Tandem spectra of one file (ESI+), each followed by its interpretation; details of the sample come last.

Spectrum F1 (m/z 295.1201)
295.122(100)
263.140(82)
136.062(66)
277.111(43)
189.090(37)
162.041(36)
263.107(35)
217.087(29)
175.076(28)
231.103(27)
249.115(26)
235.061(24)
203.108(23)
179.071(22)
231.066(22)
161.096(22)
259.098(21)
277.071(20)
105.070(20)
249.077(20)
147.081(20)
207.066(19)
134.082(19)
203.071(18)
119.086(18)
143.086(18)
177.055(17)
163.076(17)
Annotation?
Ion C15H19O6+, likely [M+H]+ of C15H18O6; structure open. This scan alone may not settle the call. Eluted at 172 s.
Fragment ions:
m/z 105.070 C8H9+
m/z 119.086 C9H11+
m/z 143.086 C11H11+
m/z 147.081 C10H11O+
m/z 161.096 C11H13O+
m/z 163.076 C10H11O2+
m/z 175.076 C11H11O2+
m/z 177.055 C10H9O3+
m/z 179.071 C10H11O3+
m/z 203.071 C12H11O3+
m/z 203.108 C13H15O2+
m/z 207.066 C11H11O4+
m/z 217.087 C13H13O3+
m/z 231.066 C13H11O4+
m/z 231.103 C14H15O3+
m/z 235.061 C12H11O5+
m/z 249.077 C13H13O5+
m/z 249.115 C14H17O4+
m/z 259.098 C15H15O4+
m/z 295.122 C15H19O6+ precursor

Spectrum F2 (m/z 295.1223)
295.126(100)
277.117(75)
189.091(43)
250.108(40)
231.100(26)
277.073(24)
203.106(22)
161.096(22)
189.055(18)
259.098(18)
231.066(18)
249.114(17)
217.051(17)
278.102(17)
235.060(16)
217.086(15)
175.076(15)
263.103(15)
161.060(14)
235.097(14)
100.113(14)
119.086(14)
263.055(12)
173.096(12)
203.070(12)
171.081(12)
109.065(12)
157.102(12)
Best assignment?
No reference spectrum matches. Formula: undetermined. Low-mass fragments fit 157.102 C12H13+, 119.086 C9H11+, 100.113 C6H14N+. Eluted at 178 s.

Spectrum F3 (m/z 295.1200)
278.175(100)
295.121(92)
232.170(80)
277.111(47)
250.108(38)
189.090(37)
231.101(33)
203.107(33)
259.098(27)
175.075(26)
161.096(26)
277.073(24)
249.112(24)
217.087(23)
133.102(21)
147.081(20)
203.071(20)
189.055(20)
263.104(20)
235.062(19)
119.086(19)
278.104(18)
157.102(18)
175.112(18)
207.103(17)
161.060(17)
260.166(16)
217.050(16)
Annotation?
Likely metal adduct ion. Eluted at 180 s.

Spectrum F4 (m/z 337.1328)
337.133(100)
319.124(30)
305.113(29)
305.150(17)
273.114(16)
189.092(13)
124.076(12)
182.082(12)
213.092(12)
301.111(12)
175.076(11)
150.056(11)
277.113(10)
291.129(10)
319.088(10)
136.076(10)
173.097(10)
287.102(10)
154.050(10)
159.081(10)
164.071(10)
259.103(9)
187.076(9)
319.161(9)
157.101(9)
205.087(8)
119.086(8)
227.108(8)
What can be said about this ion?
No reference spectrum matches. Formula: undetermined. Losses from the precursor: H2O to 319.124, 2 H2O to 301.111, CH2O2 to 291.129, C2H4O2 to 277.113. Low-mass fragments fit 157.101 C12H13+, 119.086 C9H11+. Eluted at 181 s.

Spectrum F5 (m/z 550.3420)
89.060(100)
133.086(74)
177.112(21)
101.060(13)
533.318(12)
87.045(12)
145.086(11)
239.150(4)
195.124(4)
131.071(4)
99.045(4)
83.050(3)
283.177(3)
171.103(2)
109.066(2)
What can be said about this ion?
[M+NH4]+ of C23H48O13; a weak lead is OCCOCCOCCOCC(COCCOCCO)(COCCOCCO)COCCOCCO or something close to it. Eluted at 185 s.
Fragment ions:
m/z 87.045 C4H7O2+
m/z 89.060 C4H9O2+
m/z 101.060 C5H9O2+
m/z 133.086 C6H13O3+
m/z 145.086 C7H13O3+
m/z 177.112 C8H17O4+
m/z 195.124 C8H19O5+
m/z 239.150 C10H23O6+
m/z 533.318 C23H49O13+

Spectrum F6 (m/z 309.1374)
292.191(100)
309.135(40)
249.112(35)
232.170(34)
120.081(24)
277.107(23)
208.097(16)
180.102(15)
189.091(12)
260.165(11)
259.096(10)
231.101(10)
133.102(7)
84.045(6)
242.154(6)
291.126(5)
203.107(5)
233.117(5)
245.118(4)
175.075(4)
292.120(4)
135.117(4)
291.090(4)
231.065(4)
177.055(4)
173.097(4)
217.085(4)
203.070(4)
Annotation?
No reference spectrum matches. Formula: undetermined. Low-mass fragments fit 133.102 C10H13+, 120.081 C8H10N+, 84.045 C4H6NO+. Commonly read as 120.081 (phenylalanine immonium), though other structures fit. Eluted at 185 s.

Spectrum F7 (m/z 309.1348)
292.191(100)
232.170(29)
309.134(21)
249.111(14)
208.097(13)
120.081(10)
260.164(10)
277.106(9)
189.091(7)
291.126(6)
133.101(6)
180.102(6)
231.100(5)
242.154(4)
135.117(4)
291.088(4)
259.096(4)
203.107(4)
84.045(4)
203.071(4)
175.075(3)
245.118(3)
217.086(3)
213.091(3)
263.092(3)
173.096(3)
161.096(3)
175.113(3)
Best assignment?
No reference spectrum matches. Formula: undetermined. Low-mass fragments fit 133.101 C10H13+, 120.081 C8H10N+. Eluted at 186 s.

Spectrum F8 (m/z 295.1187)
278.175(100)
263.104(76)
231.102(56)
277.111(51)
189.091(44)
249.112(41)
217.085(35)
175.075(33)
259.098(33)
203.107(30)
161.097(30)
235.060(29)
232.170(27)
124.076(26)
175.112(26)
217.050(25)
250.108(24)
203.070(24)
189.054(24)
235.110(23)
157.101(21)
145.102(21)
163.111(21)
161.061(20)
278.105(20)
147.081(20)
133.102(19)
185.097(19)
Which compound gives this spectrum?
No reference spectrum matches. Formula: undetermined. Losses from the precursor: H2O to 277.111, 2 H2O to 259.098. Low-mass fragments fit 157.101 C12H13+, 145.102 C11H13+, 133.102 C10H13+. Eluted at 186 s.

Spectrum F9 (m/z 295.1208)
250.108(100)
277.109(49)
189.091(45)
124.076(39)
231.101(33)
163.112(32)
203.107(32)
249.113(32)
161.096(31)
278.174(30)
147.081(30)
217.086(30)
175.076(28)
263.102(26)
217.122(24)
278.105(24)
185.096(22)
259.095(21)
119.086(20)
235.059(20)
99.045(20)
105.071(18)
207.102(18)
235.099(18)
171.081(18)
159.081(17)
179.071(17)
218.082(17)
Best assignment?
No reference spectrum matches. Formula: undetermined. Low-mass fragments fit 119.086 C9H11+, 105.071 C8H9+. Eluted at 188 s.

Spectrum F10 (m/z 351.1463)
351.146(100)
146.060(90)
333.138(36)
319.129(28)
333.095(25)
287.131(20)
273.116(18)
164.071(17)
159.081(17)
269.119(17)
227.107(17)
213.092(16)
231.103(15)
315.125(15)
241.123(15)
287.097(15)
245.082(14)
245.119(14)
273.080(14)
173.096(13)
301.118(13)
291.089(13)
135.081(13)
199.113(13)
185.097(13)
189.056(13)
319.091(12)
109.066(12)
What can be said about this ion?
Ion C18H23O7+, likely [M+H]+ of C18H22O7; structure open. This scan alone may not settle the call. Eluted at 189 s.
Fragment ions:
m/z 109.066 C7H9O+
m/z 135.081 C9H11O+
m/z 159.081 C11H11O+
m/z 173.096 C12H13O+
m/z 185.097 C13H13O+
m/z 189.056 C11H9O3+
m/z 199.113 C14H15O+
m/z 213.092 C14H13O2+
m/z 227.107 C15H15O2+
m/z 231.103 C14H15O3+
m/z 241.123 C16H17O2+
m/z 245.082 C14H13O4+
m/z 245.119 C15H17O3+
m/z 269.119 C17H17O3+
m/z 291.089 C15H15O6+
m/z 315.125 C18H19O5+
m/z 351.146 C18H23O7+ precursor
Chance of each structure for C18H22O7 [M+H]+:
CC1C(=O)OC2CC34C5CC(C(C)(C)C)C3C(=O)OC4(C(=O)O5)C21O, p=10%
CCC1OC(=O)C=C2C3(C)C(O)CC(O)C4(C)C(=O)OC(C43)C3OC213 (in silico), p=6%
CC(C)C1OC(=O)C2=C1C(O)C1OC(=O)C3(C)C(O)C4OC4C2(C)C13, p=5%
CC(O)C1OC(=O)C=C2C3(C)C(O)CCC4(C)C(=O)OC(C43)C3OC213, p=5%
CCc1oc(=O)cc2c1CC1OC(=O)C3(C)C(O)C(O)C(O)C2(C)C13, p=4%
none of these, p=70%

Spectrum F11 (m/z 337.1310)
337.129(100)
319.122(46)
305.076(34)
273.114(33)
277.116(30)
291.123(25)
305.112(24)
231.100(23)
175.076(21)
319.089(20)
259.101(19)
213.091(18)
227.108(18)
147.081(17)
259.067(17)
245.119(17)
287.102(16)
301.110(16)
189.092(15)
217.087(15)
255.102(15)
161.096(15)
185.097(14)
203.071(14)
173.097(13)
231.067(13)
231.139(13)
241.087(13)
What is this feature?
Tentative composition C17H21O7+. This scan alone may not settle the call. Eluted at 191 s.
Fragment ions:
m/z 147.081 C10H11O+
m/z 161.096 C11H13O+
m/z 173.097 C12H13O+
m/z 175.076 C11H11O2+
m/z 185.097 C13H13O+
m/z 189.092 C12H13O2+
m/z 203.071 C12H11O3+
m/z 213.091 C14H13O2+
m/z 217.087 C13H13O3+
m/z 227.108 C15H15O2+
m/z 231.067 C13H11O4+
m/z 231.139 C15H19O2+
m/z 241.087 C15H13O3+
m/z 245.119 C15H17O3+
m/z 255.102 C16H15O3+
m/z 273.114 C16H17O4+
m/z 291.123 C16H19O5+
m/z 301.110 C17H17O5+
m/z 337.129 C17H21O7+ precursor

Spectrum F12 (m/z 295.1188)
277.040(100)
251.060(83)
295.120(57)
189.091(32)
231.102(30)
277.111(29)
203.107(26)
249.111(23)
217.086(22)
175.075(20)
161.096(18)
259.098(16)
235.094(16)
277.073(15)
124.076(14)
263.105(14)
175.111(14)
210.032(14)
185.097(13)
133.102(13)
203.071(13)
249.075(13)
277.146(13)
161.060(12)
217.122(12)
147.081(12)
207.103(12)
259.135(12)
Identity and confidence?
Probably not a sample metabolite as such: calcium adduct ion, CaC12H24O4Na+. Eluted at 191 s.

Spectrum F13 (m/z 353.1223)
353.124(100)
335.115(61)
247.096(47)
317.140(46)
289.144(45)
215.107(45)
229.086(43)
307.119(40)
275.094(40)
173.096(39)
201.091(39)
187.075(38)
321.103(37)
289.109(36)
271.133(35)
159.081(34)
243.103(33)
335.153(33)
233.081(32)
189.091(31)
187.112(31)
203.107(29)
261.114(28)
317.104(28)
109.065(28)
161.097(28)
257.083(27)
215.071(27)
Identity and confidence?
Ion C17H21O8+, likely [M+H]+ of C17H20O8; structure open. Eluted at 192 s.
Fragment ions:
m/z 109.065 C7H9O+
m/z 159.081 C11H11O+
m/z 161.097 C11H13O+
m/z 173.096 C12H13O+
m/z 187.112 C13H15O+
m/z 189.091 C12H13O2+
m/z 201.091 C13H13O2+
m/z 203.107 C13H15O2+
m/z 215.071 C13H11O3+
m/z 215.107 C14H15O2+
m/z 229.086 C14H13O3+
m/z 233.081 C13H13O4+
m/z 243.103 C15H15O3+
m/z 247.096 C14H15O4+
m/z 257.083 C15H13O4+
m/z 261.114 C15H17O4+
m/z 275.094 C15H15O5+
m/z 289.109 C16H17O5+
m/z 307.119 C16H19O6+
m/z 317.104 C17H17O6+
m/z 335.115 C17H19O7+
m/z 353.124 C17H21O8+ precursor

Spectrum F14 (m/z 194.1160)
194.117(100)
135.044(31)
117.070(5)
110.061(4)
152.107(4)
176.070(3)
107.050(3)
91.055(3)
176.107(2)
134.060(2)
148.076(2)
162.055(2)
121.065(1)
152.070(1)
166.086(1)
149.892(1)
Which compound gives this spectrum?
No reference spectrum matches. Formula: undetermined. Losses from the precursor: C2H2O to 152.107. Eluted at 194 s.

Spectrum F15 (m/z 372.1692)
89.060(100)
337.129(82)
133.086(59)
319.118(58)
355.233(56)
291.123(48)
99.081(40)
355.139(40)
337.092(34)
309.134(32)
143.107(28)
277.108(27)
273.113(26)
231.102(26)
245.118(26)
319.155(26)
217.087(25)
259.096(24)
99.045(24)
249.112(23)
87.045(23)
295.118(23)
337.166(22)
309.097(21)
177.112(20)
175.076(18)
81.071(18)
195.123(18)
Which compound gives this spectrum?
Probably not a sample metabolite as such: calcium adduct ion, CaC16H30NO6+. This scan alone may not settle the call. Eluted at 195 s.

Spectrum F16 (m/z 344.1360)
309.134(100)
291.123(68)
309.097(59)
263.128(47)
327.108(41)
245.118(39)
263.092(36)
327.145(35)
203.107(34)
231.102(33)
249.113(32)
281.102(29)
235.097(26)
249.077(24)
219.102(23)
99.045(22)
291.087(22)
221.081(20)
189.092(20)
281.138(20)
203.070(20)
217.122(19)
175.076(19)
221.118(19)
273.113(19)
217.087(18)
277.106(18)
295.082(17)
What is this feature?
Likely metal adduct ion. Eluted at 196 s.

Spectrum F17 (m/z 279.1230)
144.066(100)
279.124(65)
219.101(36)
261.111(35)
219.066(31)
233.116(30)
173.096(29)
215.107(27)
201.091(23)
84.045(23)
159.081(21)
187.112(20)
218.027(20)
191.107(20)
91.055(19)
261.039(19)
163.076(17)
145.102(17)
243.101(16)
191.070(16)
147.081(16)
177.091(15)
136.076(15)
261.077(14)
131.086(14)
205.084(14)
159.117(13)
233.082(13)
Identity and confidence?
Ion C15H19O5+, likely [M+H]+ of C15H18O5; structure open. Eluted at 199 s.
Fragment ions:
m/z 91.055 C7H7+
m/z 131.086 C10H11+
m/z 145.102 C11H13+
m/z 147.081 C10H11O+
m/z 159.081 C11H11O+
m/z 159.117 C12H15+
m/z 163.076 C10H11O2+
m/z 173.096 C12H13O+
m/z 177.091 C11H13O2+
m/z 187.112 C13H15O+
m/z 191.107 C12H15O2+
m/z 201.091 C13H13O2+
m/z 215.107 C14H15O2+
m/z 219.066 C12H11O4+
m/z 219.101 C13H15O3+
m/z 233.082 C13H13O4+
m/z 279.124 C15H19O5+ precursor

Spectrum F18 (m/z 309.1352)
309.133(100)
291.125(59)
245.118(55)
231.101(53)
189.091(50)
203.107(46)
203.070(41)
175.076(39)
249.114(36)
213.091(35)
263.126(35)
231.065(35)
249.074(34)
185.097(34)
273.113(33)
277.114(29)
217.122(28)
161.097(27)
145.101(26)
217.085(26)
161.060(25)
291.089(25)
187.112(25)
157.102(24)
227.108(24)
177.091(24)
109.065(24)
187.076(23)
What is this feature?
Probably not a sample metabolite as such: calcium adduct ion, CaC13H26O4Na+. Eluted at 201 s.

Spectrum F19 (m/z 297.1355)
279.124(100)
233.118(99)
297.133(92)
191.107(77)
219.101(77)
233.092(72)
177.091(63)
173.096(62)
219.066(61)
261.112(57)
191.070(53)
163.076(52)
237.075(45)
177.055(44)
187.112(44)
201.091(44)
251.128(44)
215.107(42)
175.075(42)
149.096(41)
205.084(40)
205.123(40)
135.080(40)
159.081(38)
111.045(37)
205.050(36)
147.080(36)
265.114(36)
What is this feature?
Ion C15H21O6+, likely [M+H]+ of C15H20O6; structure open. Eluted at 201 s.
Fragment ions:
m/z 111.045 C6H7O2+
m/z 135.080 C9H11O+
m/z 147.080 C10H11O+
m/z 149.096 C10H13O+
m/z 159.081 C11H11O+
m/z 163.076 C10H11O2+
m/z 173.096 C12H13O+
m/z 175.075 C11H11O2+
m/z 177.055 C10H9O3+
m/z 177.091 C11H13O2+
m/z 187.112 C13H15O+
m/z 191.070 C11H11O3+
m/z 191.107 C12H15O2+
m/z 201.091 C13H13O2+
m/z 205.123 C13H17O2+
m/z 215.107 C14H15O2+
m/z 219.066 C12H11O4+
m/z 219.101 C13H15O3+
m/z 233.118 C14H17O3+
m/z 237.075 C12H13O5+
m/z 251.128 C14H19O4+
m/z 261.112 C15H17O4+
m/z 279.124 C15H19O5+
m/z 297.133 C15H21O6+ precursor

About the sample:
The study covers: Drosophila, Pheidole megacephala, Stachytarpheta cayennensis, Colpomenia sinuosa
Instrument: Q Exactive
Sample metadata: method: C18 reverse phase, positive mode, Q Exactive; extract: methanol (100%); latitude and longitude as deposited: 21.63 N, 158.04 W; material: seawater dissolved organic matter
Project: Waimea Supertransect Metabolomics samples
